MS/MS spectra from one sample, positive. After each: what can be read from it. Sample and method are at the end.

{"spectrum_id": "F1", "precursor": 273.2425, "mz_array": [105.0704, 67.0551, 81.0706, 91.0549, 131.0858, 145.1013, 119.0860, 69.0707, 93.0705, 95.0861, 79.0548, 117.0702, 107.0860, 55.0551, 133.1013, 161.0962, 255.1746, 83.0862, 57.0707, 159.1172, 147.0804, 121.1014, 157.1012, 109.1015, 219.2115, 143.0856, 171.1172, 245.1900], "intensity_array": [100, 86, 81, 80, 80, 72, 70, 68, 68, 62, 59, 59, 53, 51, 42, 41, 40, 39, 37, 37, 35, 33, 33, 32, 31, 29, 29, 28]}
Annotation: Likely formula C16H32O3 ([M+H]+, ion C16H33O3+). Collision energy 27.5.
Annotated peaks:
  55.0551: C4H7+
  57.0707: C4H9+
  67.0551: C5H7+
  69.0707: C5H9+
  79.0548: C6H7+
  81.0706: C6H9+
  83.0862: C6H11+
  91.0549: C7H7+
  93.0705: C7H9+
  95.0861: C7H11+
  105.0704: C8H9+
  107.0860: C8H11+
  109.1015: C8H13+
  119.0860: C9H11+
  121.1014: C9H13+
  133.1013: C10H13+
  219.2115: C16H27+ (loss of 3 H2O)
Structure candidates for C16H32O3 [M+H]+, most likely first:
  16-hydroxypalmitic acid, O=C(O)CCCCCCCCCCCCCCCO (0.14)
  not listed (0.86)

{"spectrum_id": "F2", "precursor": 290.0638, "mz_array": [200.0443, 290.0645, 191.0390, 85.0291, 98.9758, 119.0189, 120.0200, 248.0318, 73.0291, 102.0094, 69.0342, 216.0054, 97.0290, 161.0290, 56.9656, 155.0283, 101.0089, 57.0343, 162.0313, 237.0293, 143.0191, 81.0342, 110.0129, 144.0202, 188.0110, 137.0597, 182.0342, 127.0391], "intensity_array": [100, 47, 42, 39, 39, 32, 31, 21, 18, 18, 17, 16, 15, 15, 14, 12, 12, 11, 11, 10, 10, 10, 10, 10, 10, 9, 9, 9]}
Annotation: Fragments with one fitting formula: 127.0391 C6H7O3+, 97.0290 C5H5O2+, 85.0291 C4H5O2+, 81.0342 C5H5O+, 73.0291 C3H5O2+, 69.0342 C4H5O+, 57.0343 C3H5O+. No confident formula. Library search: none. Collision energy 27.5.

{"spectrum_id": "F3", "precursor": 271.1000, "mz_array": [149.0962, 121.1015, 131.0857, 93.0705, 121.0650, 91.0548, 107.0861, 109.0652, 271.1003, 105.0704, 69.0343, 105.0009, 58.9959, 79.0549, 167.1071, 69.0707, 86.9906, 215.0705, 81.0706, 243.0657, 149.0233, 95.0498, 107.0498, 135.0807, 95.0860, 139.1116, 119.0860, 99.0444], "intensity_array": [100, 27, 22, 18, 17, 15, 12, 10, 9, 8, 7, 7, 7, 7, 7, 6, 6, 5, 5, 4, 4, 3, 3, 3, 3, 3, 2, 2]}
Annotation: Ion formula probably C13H19O4S+. Collision energy 27.5.
Annotated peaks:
  58.9959: C2H3S+
  69.0343: C4H5O+
  69.0707: C5H9+
  79.0549: C6H7+
  81.0706: C6H9+
  86.9906: C3H3OS+
  91.0548: C7H7+
  93.0705: C7H9+
  105.0009: C3H5O2S+
  105.0704: C8H9+
  107.0861: C8H11+
  109.0652: C7H9O+
  121.0650: C8H9O+
  121.1015: C9H13+
  131.0857: C10H11+
  149.0962: C10H13O+
  167.1071: C10H15O2+
  271.1003: precursor

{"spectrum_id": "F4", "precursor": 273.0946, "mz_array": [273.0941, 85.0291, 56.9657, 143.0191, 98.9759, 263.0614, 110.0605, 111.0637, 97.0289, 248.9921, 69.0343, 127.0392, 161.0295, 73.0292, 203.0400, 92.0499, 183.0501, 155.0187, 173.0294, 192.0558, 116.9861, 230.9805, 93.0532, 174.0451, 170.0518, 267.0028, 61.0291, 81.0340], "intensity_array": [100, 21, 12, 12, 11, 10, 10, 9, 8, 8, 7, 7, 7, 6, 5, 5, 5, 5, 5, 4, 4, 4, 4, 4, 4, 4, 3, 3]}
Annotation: Fragments with one fitting formula: 110.0605 C6H8NO+, 97.0289 C5H5O2+, 92.0499 C6H6N+, 85.0291 C4H5O2+, 81.0340 C5H5O+, 73.0292 C3H5O2+, 69.0343 C4H5O+, 61.0291 C2H5O2+. No confident formula. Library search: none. Collision energy 27.5.

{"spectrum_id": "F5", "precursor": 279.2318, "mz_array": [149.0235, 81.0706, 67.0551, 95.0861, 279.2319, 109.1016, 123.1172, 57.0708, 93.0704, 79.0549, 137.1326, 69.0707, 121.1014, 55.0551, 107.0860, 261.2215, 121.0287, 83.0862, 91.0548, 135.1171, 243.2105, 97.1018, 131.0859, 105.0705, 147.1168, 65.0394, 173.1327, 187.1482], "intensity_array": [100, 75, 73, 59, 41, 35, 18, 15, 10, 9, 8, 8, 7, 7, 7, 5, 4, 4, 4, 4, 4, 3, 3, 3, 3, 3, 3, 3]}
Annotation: Composition C18H31O2+; not identified further. Likely class: Fatty Acyls. Collision energy 27.5.
Annotated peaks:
  55.0551: C4H7+
  57.0708: C4H9+
  67.0551: C5H7+
  69.0707: C5H9+
  79.0549: C6H7+
  81.0706: C6H9+
  83.0862: C6H11+
  91.0548: C7H7+
  93.0704: C7H9+
  95.0861: C7H11+
  107.0860: C8H11+
  109.1016: C8H13+
  121.1014: C9H13+
  123.1172: C9H15+
  135.1171: C10H15+
  137.1326: C10H17+
  261.2215: C18H29O+ (loss of H2O)
  279.2319: precursor

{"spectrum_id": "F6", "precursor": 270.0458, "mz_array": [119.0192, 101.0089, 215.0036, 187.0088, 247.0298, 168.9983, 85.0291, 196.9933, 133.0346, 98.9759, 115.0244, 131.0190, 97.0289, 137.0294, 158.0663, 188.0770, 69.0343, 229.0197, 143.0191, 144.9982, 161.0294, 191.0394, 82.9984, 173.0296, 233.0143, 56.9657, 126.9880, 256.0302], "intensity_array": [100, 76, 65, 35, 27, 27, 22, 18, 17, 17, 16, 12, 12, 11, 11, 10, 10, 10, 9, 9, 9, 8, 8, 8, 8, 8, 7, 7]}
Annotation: Fragments with one fitting formula: 69.0343 C4H5O+. No confident formula. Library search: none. Collision energy 27.5.

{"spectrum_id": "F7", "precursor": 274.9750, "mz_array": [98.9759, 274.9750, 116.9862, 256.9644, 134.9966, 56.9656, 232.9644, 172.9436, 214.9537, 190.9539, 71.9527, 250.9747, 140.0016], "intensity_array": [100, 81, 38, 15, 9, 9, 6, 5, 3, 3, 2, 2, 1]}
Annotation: Likely inorganic or metal-containing ion. Collision energy 27.5.

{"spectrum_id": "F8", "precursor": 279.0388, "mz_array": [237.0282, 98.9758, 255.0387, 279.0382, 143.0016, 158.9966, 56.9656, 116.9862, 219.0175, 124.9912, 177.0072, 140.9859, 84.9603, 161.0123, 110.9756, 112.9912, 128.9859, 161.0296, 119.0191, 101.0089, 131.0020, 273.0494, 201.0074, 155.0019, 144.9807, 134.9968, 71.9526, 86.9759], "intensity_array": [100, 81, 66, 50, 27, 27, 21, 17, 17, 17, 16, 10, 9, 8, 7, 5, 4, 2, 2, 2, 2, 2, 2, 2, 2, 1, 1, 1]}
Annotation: Reads as calcium adduct ion (CaC8H15O8+). Collision energy 27.5.

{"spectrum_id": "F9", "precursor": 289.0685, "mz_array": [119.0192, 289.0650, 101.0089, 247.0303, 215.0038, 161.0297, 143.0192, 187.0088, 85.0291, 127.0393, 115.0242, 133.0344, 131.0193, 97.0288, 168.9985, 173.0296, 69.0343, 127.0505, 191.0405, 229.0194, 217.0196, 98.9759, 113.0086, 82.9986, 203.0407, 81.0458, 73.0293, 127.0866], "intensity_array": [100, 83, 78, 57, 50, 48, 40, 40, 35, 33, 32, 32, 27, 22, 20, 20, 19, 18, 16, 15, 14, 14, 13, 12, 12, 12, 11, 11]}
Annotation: Fragments with one fitting formula: 127.0505 C5H7N2O2+, 127.0393 C6H7O3+, 97.0288 C5H5O2+, 85.0291 C4H5O2+, 73.0293 C3H5O2+, 69.0343 C4H5O+. No confident formula. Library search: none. Collision energy 27.5.

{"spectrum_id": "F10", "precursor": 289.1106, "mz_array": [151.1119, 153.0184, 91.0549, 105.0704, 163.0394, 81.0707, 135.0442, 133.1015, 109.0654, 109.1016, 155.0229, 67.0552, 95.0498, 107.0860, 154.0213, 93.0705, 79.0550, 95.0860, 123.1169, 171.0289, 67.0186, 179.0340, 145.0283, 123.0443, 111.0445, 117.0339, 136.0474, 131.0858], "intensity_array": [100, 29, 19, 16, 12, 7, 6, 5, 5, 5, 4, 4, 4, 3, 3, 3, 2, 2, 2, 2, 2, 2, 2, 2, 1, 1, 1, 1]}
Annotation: Likely formula C13H20O5S ([M+H]+, ion C13H21O5S+). Collision energy 27.5.
Annotated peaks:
  67.0552: C5H7+
  81.0707: C6H9+
  91.0549: C7H7+
  95.0498: C6H7O+
  105.0704: C8H9+
  109.0654: C7H9O+
  109.1016: C8H13+
  133.1015: C10H13+
  135.0442: C8H7O2+
  151.1119: C10H15O+
  153.0184: C7H5O4+
Structure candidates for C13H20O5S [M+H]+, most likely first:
  CC1(C)C2CCC1(CS(=O)(=O)OCC1CO1)C(=O)C2 (0.22)
  CC(=O)COS(=O)(=O)CC12CCC(CC1=O)C2(C)C (0.15)
  CCC(=O)OS(=O)(=O)CC12CCC(CC1=O)C2(C)C (0.10)
  not listed (0.53)

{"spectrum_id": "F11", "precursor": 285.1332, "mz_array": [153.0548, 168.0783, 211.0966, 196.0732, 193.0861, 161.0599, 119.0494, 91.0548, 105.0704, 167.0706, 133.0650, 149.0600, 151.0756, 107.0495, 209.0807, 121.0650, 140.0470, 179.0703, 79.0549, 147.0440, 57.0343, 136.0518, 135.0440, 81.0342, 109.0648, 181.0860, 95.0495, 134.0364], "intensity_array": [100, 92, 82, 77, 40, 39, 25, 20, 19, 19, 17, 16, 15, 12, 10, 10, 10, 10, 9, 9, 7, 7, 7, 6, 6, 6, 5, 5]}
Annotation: Likely formula C14H20O6 ([M+H]+, ion C14H21O6+). Collision energy 27.5.
Annotated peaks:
  57.0343: C3H5O+
  79.0549: C6H7+
  81.0342: C5H5O+
  91.0548: C7H7+
  95.0495: C6H7O+
  105.0704: C8H9+
  107.0495: C7H7O+
  109.0648: C7H9O+
  119.0494: C8H7O+
  121.0650: C8H9O+
  133.0650: C9H9O+
  135.0440: C8H7O2+
  147.0440: C9H7O2+
  149.0600: C9H9O2+
  151.0756: C9H11O2+
  153.0548: C8H9O3+
  167.0706: C9H11O3+
  168.0783: C9H12O3+•
  179.0703: C10H11O3+
  181.0860: C10H13O3+
  193.0861: C11H13O3+ (loss of C3H8O3)
  196.0732: C10H12O4+•
  209.0807: C11H13O4+ (loss of C3H8O2)
  211.0966: C11H15O4+ (loss of C3H6O2)

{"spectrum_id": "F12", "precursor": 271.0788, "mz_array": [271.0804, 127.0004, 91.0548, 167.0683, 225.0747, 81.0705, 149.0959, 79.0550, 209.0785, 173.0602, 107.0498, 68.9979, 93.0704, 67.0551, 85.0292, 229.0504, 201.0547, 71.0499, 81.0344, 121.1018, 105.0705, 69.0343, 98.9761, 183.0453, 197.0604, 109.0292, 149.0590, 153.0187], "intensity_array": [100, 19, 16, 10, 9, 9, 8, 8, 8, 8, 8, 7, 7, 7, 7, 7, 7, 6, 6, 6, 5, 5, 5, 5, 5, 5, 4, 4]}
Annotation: Ion formula probably C10H16NaO7+. Collision energy 27.5.
Annotated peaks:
  67.0551: C5H7+
  68.9979: C3HO2+
  69.0343: C4H5O+
  71.0499: C4H7O+
  79.0550: C6H7+
  81.0344: C5H5O+
  81.0705: C6H9+
  85.0292: C4H5O2+
  91.0548: C7H7+
  93.0704: C7H9+
  105.0705: C8H9+
  107.0498: C7H7O+
  109.0292: C6H5O2+
  127.0004: C3H4NaO4+
  149.0590: C9H9O2+
  153.0187: C7H5O4+
  167.0683: C7H12NaO3+
  209.0785: C9H14NaO4+ (loss of CH2O3)
  225.0747: C9H14NaO5+ (loss of CH2O2)
  271.0804: precursor

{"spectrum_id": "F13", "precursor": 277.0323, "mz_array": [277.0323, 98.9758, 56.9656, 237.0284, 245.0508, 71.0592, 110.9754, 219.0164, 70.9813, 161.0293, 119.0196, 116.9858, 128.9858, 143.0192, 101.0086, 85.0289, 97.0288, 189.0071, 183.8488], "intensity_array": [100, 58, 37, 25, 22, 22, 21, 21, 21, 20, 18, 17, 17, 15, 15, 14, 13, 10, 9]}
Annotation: Reads as calcium adduct ion (CaC5H14N2O7Na+). Collision energy 27.5.

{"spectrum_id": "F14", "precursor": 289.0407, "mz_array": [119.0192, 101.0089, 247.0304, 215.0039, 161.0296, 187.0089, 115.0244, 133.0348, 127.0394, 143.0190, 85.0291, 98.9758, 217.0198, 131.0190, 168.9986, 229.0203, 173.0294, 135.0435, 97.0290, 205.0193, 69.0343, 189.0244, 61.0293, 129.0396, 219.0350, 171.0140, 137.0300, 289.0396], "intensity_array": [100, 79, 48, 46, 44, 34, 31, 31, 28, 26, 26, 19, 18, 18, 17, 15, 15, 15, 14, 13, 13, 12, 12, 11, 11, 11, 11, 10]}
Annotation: Precursor loses C2H2O to 247.0304, C2H4O2 to 229.0203. Fragments with one fitting formula: 85.0291 C4H5O2+, 69.0343 C4H5O+. No confident formula. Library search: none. Collision energy 27.5.

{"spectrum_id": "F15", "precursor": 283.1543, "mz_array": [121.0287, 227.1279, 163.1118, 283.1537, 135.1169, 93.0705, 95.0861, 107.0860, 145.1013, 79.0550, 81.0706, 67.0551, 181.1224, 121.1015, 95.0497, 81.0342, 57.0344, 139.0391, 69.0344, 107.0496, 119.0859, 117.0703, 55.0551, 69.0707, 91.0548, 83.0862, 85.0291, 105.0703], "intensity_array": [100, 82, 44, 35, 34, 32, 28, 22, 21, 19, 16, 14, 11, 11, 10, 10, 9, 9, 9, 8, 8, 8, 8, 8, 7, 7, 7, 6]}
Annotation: Likely formula C15H22O5 ([M+H]+, ion C15H23O5+). Collision energy 27.5.
Annotated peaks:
  55.0551: C4H7+
  57.0344: C3H5O+
  67.0551: C5H7+
  69.0344: C4H5O+
  69.0707: C5H9+
  79.0550: C6H7+
  81.0342: C5H5O+
  81.0706: C6H9+
  83.0862: C6H11+
  85.0291: C4H5O2+
  91.0548: C7H7+
  93.0705: C7H9+
  95.0497: C6H7O+
  95.0861: C7H11+
  105.0703: C8H9+
  107.0496: C7H7O+
  107.0860: C8H11+
  117.0703: C9H9+
  119.0859: C9H11+
  121.0287: C7H5O2+
  121.1015: C9H13+
  135.1169: C10H15+
  139.0391: C7H7O3+
  145.1013: C11H13+
  163.1118: C11H15O+
  181.1224: C11H17O2+
  227.1279: C12H19O4+ (loss of C3H4O)
  283.1537: precursor

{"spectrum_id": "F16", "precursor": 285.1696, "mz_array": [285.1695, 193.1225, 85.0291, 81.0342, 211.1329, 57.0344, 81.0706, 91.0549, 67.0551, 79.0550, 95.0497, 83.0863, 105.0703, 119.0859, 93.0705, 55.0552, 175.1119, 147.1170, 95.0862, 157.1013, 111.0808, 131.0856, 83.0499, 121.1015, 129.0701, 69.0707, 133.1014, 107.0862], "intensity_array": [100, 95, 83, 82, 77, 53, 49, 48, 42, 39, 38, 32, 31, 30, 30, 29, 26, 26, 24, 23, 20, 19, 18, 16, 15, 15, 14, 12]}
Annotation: Likely formula C15H24O5 ([M+H]+, ion C15H25O5+). Likely class: Fatty Acyls. Collision energy 27.5.
Annotated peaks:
  55.0552: C4H7+
  57.0344: C3H5O+
  67.0551: C5H7+
  69.0707: C5H9+
  79.0550: C6H7+
  81.0342: C5H5O+
  81.0706: C6H9+
  83.0499: C5H7O+
  83.0863: C6H11+
  85.0291: C4H5O2+
  91.0549: C7H7+
  93.0705: C7H9+
  95.0497: C6H7O+
  95.0862: C7H11+
  105.0703: C8H9+
  107.0862: C8H11+
  111.0808: C7H11O+
  119.0859: C9H11+
  121.1015: C9H13+
  129.0701: C10H9+
  131.0856: C10H11+
  133.1014: C10H13+
  147.1170: C11H15+
  157.1013: C12H13+
  175.1119: C12H15O+
  193.1225: C12H17O2+ (loss of C3H8O3)
  211.1329: C12H19O3+ (loss of C3H6O2)
  285.1695: precursor
Structure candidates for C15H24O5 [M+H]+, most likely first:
  O=C(CCCCCCCc1ccco1)OCC(O)CO (in silico) (0.11)
  CCC=CCC1C(=O)CCC1CC(=O)OCC(O)CO (0.10)
  not listed (0.79)

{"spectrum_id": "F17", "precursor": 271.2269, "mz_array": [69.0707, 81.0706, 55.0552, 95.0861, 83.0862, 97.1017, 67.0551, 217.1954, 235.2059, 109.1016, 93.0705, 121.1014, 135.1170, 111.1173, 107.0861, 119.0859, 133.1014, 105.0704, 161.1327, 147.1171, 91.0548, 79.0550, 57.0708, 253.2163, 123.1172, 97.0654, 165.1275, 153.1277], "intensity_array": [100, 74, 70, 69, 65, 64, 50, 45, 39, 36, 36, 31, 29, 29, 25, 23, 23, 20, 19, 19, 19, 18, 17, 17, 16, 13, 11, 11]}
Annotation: Composition C16H31O3+; not identified further. Likely class: Fatty Acyls. Collision energy 27.5.
Annotated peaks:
  55.0552: C4H7+
  57.0708: C4H9+
  67.0551: C5H7+
  69.0707: C5H9+
  79.0550: C6H7+
  81.0706: C6H9+
  83.0862: C6H11+
  91.0548: C7H7+
  93.0705: C7H9+
  95.0861: C7H11+
  97.0654: C6H9O+
  97.1017: C7H13+
  105.0704: C8H9+
  107.0861: C8H11+
  109.1016: C8H13+
  111.1173: C8H15+
  119.0859: C9H11+
  121.1014: C9H13+
  123.1172: C9H15+
  133.1014: C10H13+
  135.1170: C10H15+
  147.1171: C11H15+
  153.1277: C10H17O+
  217.1954: C16H25+ (loss of 3 H2O)
  235.2059: C16H27O+ (loss of 2 H2O)
  253.2163: C16H29O2+ (loss of H2O)

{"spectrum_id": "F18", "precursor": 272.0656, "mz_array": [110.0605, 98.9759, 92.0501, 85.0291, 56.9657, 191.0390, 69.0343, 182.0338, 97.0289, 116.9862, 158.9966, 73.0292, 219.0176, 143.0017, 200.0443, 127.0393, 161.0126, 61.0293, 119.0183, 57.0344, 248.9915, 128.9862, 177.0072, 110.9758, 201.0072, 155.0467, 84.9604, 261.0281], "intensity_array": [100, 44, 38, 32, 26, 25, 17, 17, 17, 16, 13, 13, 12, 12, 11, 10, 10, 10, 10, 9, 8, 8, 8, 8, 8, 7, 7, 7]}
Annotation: Reads as calcium adduct ion (CaC6H18NO8+). Collision energy 27.5.

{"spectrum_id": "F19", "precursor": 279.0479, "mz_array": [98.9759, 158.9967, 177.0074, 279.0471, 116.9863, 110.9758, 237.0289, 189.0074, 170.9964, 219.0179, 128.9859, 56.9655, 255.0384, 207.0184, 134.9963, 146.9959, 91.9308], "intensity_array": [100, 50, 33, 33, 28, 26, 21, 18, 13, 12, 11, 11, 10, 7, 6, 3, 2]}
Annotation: Reads as calcium adduct ion (CaC5H16N2O7Na+). Collision energy 27.5.

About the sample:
Species named by the depositors: Salix chienii
Acquired on: Q Exactive
Title: Reference metabolome of Salix chienii, several tissues, redundant spectra removed
